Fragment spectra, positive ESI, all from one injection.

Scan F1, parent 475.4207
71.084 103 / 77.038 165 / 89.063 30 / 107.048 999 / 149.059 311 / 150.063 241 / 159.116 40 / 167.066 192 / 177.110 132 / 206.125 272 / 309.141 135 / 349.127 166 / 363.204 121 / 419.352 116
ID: Mass differences fit C4H8 to 419.352. Composition C31H55O3+; not identified further. A better scan would help confirm this. Some main peaks are unassigned, so the spectrum may be mixed. It comes off at 9.1 min.

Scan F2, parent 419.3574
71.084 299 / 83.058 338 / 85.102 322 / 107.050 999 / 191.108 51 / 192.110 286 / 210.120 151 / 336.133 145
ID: Best ion formula, uncertain: C27H47O3+. It comes off at 9.2 min.
Candidates for C27H46O3 [M+H]+, with the chance of each: octadecyl 3-(4-hydroxyphenyl)propanoate, CCCCCCCCCCCCCCCCCCOC(=O)CCc1ccc(O)cc1 0.34 | nonadecyl 2-(4-hydroxyphenyl)acetate, CCCCCCCCCCCCCCCCCCCOC(=O)Cc1ccc(O)cc1 0.04 | 3-(4-octadecoxyphenyl)propanoic acid, CCCCCCCCCCCCCCCCCCOc1ccc(CCC(=O)O)cc1 0.03 | something else 0.59

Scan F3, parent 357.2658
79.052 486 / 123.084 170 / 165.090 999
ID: Best ion formula, uncertain: C20H37O5+. It comes off at 9.3 min.
Candidates for C20H36O5 [M+H]+, with the chance of each: 2-(2,4,6-trihydroxypentadecyl)-2,3-dihydropyran-6-one, CCCCCCCCCC(O)CC(O)CC(O)CC1CC=CC(=O)O1 0.35 | something else 0.65

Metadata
MS platform: 6560 Q-TOF LC/MS
Study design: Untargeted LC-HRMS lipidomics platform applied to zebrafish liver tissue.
Sample metadata: run type: pooled QC
Study: Lipidomics of zebrafish liver tissues
Repository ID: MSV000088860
